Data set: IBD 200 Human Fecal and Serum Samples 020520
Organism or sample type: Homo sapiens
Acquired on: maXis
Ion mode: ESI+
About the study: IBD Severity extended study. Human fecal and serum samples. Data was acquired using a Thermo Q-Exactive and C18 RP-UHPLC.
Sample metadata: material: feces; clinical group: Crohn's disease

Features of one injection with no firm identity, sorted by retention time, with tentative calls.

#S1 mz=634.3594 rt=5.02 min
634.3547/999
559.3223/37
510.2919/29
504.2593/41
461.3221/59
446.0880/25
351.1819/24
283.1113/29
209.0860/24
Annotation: Ion formula probably C32H53NNaO10+. This ion alone may not settle the call.

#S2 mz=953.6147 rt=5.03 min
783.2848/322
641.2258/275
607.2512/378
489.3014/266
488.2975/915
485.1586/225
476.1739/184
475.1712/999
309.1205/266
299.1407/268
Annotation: Ion formula probably C52H86N2NaO12+.

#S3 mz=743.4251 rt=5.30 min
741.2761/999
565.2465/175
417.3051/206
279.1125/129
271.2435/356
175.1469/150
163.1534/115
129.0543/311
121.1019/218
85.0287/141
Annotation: Ion formula probably C38H63O14+.

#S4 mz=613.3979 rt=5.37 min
401.3379/258
384.3363/391
383.3315/999 (C27H43O+)
365.3198/152
283.2430/250 (C21H31+)
257.2306/119
256.2152/147
255.2118/129 (C19H27+)
215.1791/197 (C16H23+)
99.0815/105 (C6H11O+)
Annotation: C33H57O10+; most likely C33H56O10 as [M+H]+. No structure assigned. Likely class: Steroids and steroid derivatives. Confidence 0.77.
Ranked candidates for C33H56O10 [M+H]+: cholestane-3,7,12,25-tetrol-3-glucuronide, CC(CCCC(C)(C)O)C1CCC2C3C(O)CC4CC(OC5OC(C(=O)O)C(O)C(O)C5O)CCC4(C)C3CC(O)C12C, p=0.16; other, p=0.84

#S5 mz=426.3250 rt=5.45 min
373.2795/148
357.2756/79
356.2650/280
355.2627/999 (C24H35O2+ (H9NO3 lost))
247.1714/88
227.1830/83
199.1492/137 (C15H19+)
119.0880/105
107.0860/79 (C8H11+)
91.0539/78 (C7H7+)
Annotation: Likely cholic acid, CC(CCC(=O)O)C1CCC2C3C(O)CC4CC(O)CCC4(C)C3CC(O)C12C or a close isomer (C24H40O5, [M+NH4]+). A better scan would help confirm this. Confidence 0.82.
Ranked candidates for C24H40O5 [M+NH4]+: Muricholic acid, CC(CCC(=O)O)C1CCC2C3C(O)C(O)C4CC(O)CCC4(C)C3CCC12C, p=0.23; cholic acid, CC(CCC(=O)O)C1CCC2C3C(O)CC4CC(O)CCC4(C)C3CC(O)C12C, p=0.09; 1,3,12-Trihydroxycholan-24-oic acid, CC(CCC(=O)O)C1CCC2C3CCC4CC(O)CC(O)C4(C)C3CC(O)C12C, p=0.04; other, p=0.64

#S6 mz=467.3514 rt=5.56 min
454.2840/244
452.2328/208
415.3073/454
414.3016/999 (C26H40NO3+ (2 H2O + NH3 lost))
397.2842/224 (C22H39NO5+•)
339.2657/228 (C19H35N2O3+)
322.2620/293 (C19H34N2O2+•)
321.2564/224 (C19H33N2O2+)
201.1643/333 (C15H21+)
158.0791/255
Annotation: [M+NH4]+ of C26H43NO5; a weak lead is Glycoursodeoxycholic acid, CC(CCC(=O)NCC(=O)O)C1CCC2C3C(O)CC4CC(O)CCC4(C)C3CCC12C or something close to it. Confidence 0.58.
Ranked candidates for C26H43NO5 [M+NH4]+: glycodeoxycholic acid, CC(CCC(=O)NCC(=O)O)C1CCC2C3CCC4CC(O)CCC4(C)C3CC(O)C12C, p=0.30; Glycoursodeoxycholic acid, CC(CCC(=O)NCC(=O)O)C1CCC2C3C(O)CC4CC(O)CCC4(C)C3CCC12C, p=0.15; CC(CCC(=O)O)C1CCC2C3C(O)CC4CC(OC(=O)CN)CCC4(C)C3CCC12C, p=0.06; Glycohyodeoxycholic acid, CC(CCC(=O)NCC(=O)O)C1CCC2C3CC(O)C4CC(O)CCC4(C)C3CCC12C, p=0.04; other, p=0.45

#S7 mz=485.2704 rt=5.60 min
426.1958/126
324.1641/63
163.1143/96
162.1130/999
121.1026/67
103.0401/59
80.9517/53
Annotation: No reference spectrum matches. No formula scored well. Precursor loses C3H9N to 426.1958. Fragments with one fitting formula: 103.0401 C4H7O3+.

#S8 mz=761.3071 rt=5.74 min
477.1805/43
476.1747/187
475.1721/762 (C23H27N2O9+)
300.1427/209
299.1404/999 (C17H19N2O3+)
Annotation: [M+H]+ of C39H44N4O12; a weak lead is Bilirubin glucuronide, C=CC1=C(C)C(=Cc2[nH]c(Cc3[nH]c(C=C4NC(=O)C(C)=C4C=C)c(C)c3CCC(=O)O)c(CCC(=O)OC3OC(C(=O)O)C(O)C(O)C3O)c2C)NC1=O or something close to it. Confidence 0.53.
Ranked candidates for C39H44N4O12 [M+H]+: Bilirubin glucuronide, C=CC1=C(C)C(=Cc2[nH]c(Cc3[nH]c(C=C4NC(=O)C(C)=C4C=C)c(C)c3CCC(=O)O)c(CCC(=O)OC3OC(C(=O)O)C(O)C(O)C3O)c2C)NC1=O, p=0.23; mono(glucosyluronic acid)bilirubin, C=CC1=C(C)C(=Cc2[nH]c(Cc3[nH]c(C=C4NC(=O)C(C)=C4C=C)c(C)c3CCC(=O)OC3OC(C(=O)O)C(O)C(O)C3O)c(CCC(=O)O)c2C)NC1=O, p=0.21; C=CC1=C(C)C(=Cc2[nH]c(Cc3[nH]c(C=C4NC(=O)C(C)=C4C=C)c(C)c3CCC(=O)O)c(CCC(=O)OC3C(O)C(O)OC(C(=O)O)C3O)c2C)NC1=O, p=0.03; C=CC1=C(C)C(=Cc2[nH]c(Cc3[nH]c(C=C4NC(=O)C(C)=C4C=C)c(C)c3CCC(=O)O)c(CCC(=O)OC3C(O)OC(C(=O)O)C(O)C3O)c2C)NC1=O, p=0.03; other, p=0.50

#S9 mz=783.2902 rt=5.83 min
783.2843/271 (precursor)
608.2527/119
607.2477/408
497.1491/260
485.1549/388
467.1487/77
321.1210/251
310.1244/268
309.1196/999
277.1327/174 (C16H18N2NaO+)
Annotation: [M+Na]+ of C39H44N4O12; a weak lead is C=CC1=C(C)C(=Cc2[nH]c(Cc3[nH]c(C=C4NC(=O)C(C)=C4C=C)c(C)c3CCC(=O)O)c(CCC(=O)OC3C(O)OC(C(=O)O)C(O)C3O)c2C)NC1=O or something close to it. Likely class: Tetrapyrroles and derivatives. This ion alone may not settle the call. Confidence 0.51.

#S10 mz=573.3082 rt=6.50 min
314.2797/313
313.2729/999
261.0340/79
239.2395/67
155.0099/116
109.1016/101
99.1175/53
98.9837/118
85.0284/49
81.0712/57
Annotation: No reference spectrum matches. No formula scored well. Fragments with one fitting formula: 109.1016 C8H13+, 99.1175 C7H15+.

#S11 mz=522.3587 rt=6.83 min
522.3636/70 (precursor)
419.2869/71
407.2199/73 (C19H36O7P+)
237.1171/95
185.0773/80
184.0749/999 (C5H15NO4P+)
125.0021/105
123.0412/103
104.1045/230
80.9476/65
Annotation: Ion formula C26H53NO7P+; adduct and structure open. A better scan would help confirm this. Confidence 0.98.

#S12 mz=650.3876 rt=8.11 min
388.3213/288 (C25H42NO2+)
349.0859/719
323.1089/448
275.0669/207 (C13H11N2O5+)
217.0621/196 (C11H9N2O3+)
191.0849/436 (C7H15N2O2S+)
189.0693/356 (C7H13N2O2S+)
174.0589/837 (C7H12NO2S+)
128.0531/203 (C6H10NS+)
122.0609/999 (C7H8NO+)
Annotation: Ion formula probably C34H56N3O7S+. Confidence 0.58.

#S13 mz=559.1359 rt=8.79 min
559.1314/999 (precursor)
431.3160/34
283.1143/48
259.1022/34
216.9185/40
184.8926/70
158.9619/43 (C4HNO4S+•)
150.1062/37 (C5H16N3S+)
123.0425/134 (C5H5N3O+•)
80.9456/58
Annotation: Ion formula probably C25H27N4O7S2+. Confidence 0.56.
Ranked candidates for C25H26N4O7S2 [M+H]+: COc1cccc(C=NNC(=O)C2CN(S(=O)(=O)c3ccccc3)CCN2S(=O)(=O)c2ccccc2)c1O, p=0.38; other, p=0.62

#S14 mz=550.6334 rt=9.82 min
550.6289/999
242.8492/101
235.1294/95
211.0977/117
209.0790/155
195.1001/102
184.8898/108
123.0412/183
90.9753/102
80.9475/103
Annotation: Ion formula probably C38H80N+.

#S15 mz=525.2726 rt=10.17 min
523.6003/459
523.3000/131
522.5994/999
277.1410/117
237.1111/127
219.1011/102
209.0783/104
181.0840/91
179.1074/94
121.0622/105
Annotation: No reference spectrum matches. No formula scored well.

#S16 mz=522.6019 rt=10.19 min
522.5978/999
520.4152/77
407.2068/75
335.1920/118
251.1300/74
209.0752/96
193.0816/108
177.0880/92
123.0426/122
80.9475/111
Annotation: Ion formula probably C36H76N+.

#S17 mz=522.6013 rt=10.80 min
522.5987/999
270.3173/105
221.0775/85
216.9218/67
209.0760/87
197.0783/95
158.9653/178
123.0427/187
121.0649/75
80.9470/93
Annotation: Ion formula probably C36H76N+.

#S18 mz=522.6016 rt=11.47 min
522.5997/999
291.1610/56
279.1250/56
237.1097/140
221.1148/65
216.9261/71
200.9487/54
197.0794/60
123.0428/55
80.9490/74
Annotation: Ion formula probably C36H76N+.

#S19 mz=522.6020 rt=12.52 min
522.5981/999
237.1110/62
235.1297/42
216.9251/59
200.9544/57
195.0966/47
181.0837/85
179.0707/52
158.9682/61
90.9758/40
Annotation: Ion formula probably C36H76N+.
